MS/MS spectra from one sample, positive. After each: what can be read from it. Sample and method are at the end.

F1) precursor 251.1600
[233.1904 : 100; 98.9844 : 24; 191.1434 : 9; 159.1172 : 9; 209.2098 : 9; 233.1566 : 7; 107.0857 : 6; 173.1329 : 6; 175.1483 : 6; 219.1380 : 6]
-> Fragments with one fitting formula: 173.1329 C13H17+, 159.1172 C12H15+. No confident formula. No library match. tR 9.4 min.

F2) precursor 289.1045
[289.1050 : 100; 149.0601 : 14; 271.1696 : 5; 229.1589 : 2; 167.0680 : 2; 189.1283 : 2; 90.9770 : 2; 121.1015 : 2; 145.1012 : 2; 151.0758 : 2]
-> C14H18NaO5+; most likely C14H18O5 as [M+Na]+. No structure assigned. Likely class: Benzene and substituted derivatives. This ion alone may not settle the call. tR 9.4 min.
Annotated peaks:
- m/z 289.1050 C14H18NaO5+ precursor
- m/z 167.0680 C7H12NaO3+
- m/z 151.0758 C9H11O2+
- m/z 149.0601 C9H9O2+
- m/z 145.1012 C11H13+
- m/z 121.1015 C9H13+

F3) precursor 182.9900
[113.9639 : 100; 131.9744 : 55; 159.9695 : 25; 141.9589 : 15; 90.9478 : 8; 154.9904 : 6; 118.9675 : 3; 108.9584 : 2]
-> Likely inorganic or metal-containing ion. tR 9.4 min.

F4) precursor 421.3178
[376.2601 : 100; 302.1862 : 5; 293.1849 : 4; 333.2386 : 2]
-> Neutral losses: C2H7N to 376.2601. Tentative formulas, best first: C23H41N4O3+ (score 0.20, explains 64%). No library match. tR 9.5 min.

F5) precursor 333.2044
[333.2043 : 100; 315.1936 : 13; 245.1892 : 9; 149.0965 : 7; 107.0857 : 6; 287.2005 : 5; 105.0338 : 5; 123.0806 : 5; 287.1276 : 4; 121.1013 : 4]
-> C18H30NaO4+; most likely C18H30O4 as [M+Na]+. No structure assigned. This scan alone may not settle the call. tR 9.5 min.
Annotated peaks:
- m/z 333.2043 C18H30NaO4+ precursor
- m/z 315.1936 C18H28NaO3+ (loss of H2O)
- m/z 149.0965 C10H13O+
- m/z 123.0806 C8H11O+
- m/z 121.1013 C9H13+
- m/z 107.0857 C8H11+
- m/z 105.0338 C7H5O+

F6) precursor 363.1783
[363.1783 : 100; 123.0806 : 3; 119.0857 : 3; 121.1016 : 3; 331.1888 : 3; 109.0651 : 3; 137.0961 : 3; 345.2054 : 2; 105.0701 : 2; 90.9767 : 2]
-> C18H28NaO6+; most likely C18H28O6 as [M+Na]+. No structure assigned. tR 9.5 min.
Annotated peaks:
- m/z 363.1783 C18H28NaO6+ precursor
- m/z 137.0961 C9H13O+
- m/z 123.0806 C8H11O+
- m/z 121.1016 C9H13+
- m/z 119.0857 C9H11+
- m/z 109.0651 C7H9O+
- m/z 105.0701 C8H9+

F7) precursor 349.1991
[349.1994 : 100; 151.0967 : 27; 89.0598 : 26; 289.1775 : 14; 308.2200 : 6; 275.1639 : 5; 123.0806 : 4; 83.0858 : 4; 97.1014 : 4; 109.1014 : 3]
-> Best ion formula, uncertain: C18H30NaO5+. This scan alone may not settle the call. tR 9.5 min.
Annotated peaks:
- m/z 349.1994 C18H30NaO5+ precursor
- m/z 289.1775 C16H26NaO3+ (loss of C2H4O2)
- m/z 275.1639 C17H23O3+ (loss of CH7NaO2)
- m/z 151.0967 C6H15O4+
- m/z 123.0806 C8H11O+
- m/z 109.1014 C8H13+
- m/z 97.1014 C7H13+
- m/z 83.0858 C6H11+

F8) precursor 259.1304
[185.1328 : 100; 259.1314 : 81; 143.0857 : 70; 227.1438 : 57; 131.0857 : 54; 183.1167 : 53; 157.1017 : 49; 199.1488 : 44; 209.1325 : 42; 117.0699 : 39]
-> C14H20NaO3+; most likely C14H20O3 as [M+Na]+. No structure assigned. This ion alone may not settle the call. tR 9.5 min.
Annotated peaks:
- m/z 259.1314 C14H20NaO3+ precursor
- m/z 185.1328 C14H17+ (loss of H3NaO3)
- m/z 183.1167 C14H15+ (loss of H5NaO3)
- m/z 157.1017 C12H13+
- m/z 143.0857 C11H11+
- m/z 131.0857 C10H11+
- m/z 117.0699 C9H9+

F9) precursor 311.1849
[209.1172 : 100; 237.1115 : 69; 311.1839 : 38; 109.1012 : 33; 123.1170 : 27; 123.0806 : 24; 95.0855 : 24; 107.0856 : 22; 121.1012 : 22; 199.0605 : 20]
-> Best ion formula, uncertain: C17H27O5+. This scan alone may not settle the call. tR 9.5 min.
Annotated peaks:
- m/z 311.1839 C17H27O5+ precursor
- m/z 237.1115 C13H17O4+ (loss of C4H10O)
- m/z 209.1172 C12H17O3+
- m/z 199.0605 C9H11O5+
- m/z 123.1170 C9H15+
- m/z 123.0806 C8H11O+
- m/z 121.1012 C9H13+
- m/z 109.1012 C8H13+
- m/z 107.0856 C8H11+
- m/z 95.0855 C7H11+

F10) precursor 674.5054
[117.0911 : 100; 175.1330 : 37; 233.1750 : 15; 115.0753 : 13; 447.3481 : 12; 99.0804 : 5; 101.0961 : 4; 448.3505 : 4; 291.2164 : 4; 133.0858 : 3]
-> Likely PPG (11), CC(O)COC(C)COC(C)COC(C)COC(C)COC(C)COC(C)COC(C)COC(C)COC(C)COC(C)CO (C33H68O12, [M+NH4]+). Likely class: Organooxygen compounds. tR 9.6 min.
Candidates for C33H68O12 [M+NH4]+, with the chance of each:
- PPG (11), CC(O)COC(C)COC(C)COC(C)COC(C)COC(C)COC(C)COC(C)COC(C)COC(C)COC(C)CO 0.71
- none of these 0.29
Annotated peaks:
- m/z 233.1750 C12H25O4+
- m/z 175.1330 C9H19O3+
- m/z 117.0911 C6H13O2+
- m/z 115.0753 C6H11O2+
- m/z 101.0961 C6H13O+
- m/z 99.0804 C6H11O+

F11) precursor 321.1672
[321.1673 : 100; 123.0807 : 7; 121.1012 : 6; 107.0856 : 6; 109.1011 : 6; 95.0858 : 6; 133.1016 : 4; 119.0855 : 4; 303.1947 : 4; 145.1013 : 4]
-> Best ion formula, uncertain: C16H26NaO5+. tR 9.6 min.
Candidates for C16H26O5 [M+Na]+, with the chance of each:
- Artemether, COC1OC2OC3(C)CCC4C(C)CCC(C1C)C24OO3 0.25
- none of these 0.75
Annotated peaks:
- m/z 321.1673 C16H26NaO5+ precursor
- m/z 145.1013 C11H13+
- m/z 133.1016 C10H13+
- m/z 123.0807 C8H11O+
- m/z 121.1012 C9H13+
- m/z 119.0855 C9H11+
- m/z 109.1011 C8H13+
- m/z 107.0856 C8H11+
- m/z 95.0858 C7H11+

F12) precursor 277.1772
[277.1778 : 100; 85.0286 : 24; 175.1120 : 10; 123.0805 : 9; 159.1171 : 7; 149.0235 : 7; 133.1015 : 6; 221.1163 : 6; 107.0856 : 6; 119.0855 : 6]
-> C15H26NaO3+; most likely C15H26O3 as [M+Na]+. No structure assigned. This scan alone may not settle the call. tR 9.6 min.
Annotated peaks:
- m/z 277.1778 C15H26NaO3+ precursor
- m/z 175.1120 C12H15O+
- m/z 159.1171 C12H15+
- m/z 133.1015 C10H13+
- m/z 123.0805 C8H11O+
- m/z 119.0855 C9H11+
- m/z 107.0856 C8H11+
- m/z 85.0286 C4H5O2+

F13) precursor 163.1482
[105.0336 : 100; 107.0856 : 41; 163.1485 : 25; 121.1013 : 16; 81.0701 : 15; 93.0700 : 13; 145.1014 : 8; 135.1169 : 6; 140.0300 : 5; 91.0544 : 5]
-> Best ion formula, uncertain: C12H19+. tR 9.6 min.

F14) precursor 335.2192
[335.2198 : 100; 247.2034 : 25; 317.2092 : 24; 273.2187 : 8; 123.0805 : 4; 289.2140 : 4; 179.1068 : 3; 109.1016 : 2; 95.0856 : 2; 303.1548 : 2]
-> C18H32NaO4+; most likely C18H32O4 as [M+Na]+. No structure assigned. tR 9.6 min.
Annotated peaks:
- m/z 335.2198 C18H32NaO4+ precursor
- m/z 317.2092 C18H30NaO3+ (loss of H2O)
- m/z 289.2140 C17H30NaO2+ (loss of CH2O2)
- m/z 273.2187 C17H30NaO+ (loss of CH2O3)
- m/z 247.2034 C15H28NaO+ (loss of C3H4O3)
- m/z 179.1068 C11H15O2+
- m/z 123.0805 C8H11O+
- m/z 109.1016 C8H13+
- m/z 95.0856 C7H11+

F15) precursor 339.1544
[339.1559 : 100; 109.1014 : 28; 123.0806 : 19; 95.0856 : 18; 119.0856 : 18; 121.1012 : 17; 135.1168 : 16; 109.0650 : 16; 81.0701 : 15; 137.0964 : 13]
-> Best ion formula, uncertain: C16H23N2O6+. The call may need more than this one scan. tR 9.6 min.
Annotated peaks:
- m/z 339.1559 C16H23N2O6+ precursor
- m/z 137.0964 C9H13O+
- m/z 135.1168 C10H15+
- m/z 123.0806 C8H11O+
- m/z 121.1012 C9H13+
- m/z 119.0856 C9H11+
- m/z 109.1014 C8H13+
- m/z 109.0650 C7H9O+
- m/z 95.0856 C7H11+
- m/z 81.0701 C6H9+

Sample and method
Organism: Pseudo-nitzschia delicatissima
Instrument: Q-Exactive
Material: culture dissolved organic matter
Extract: filtered (DOM)
Study: Pseudonitzschia Metabolomes
MassIVE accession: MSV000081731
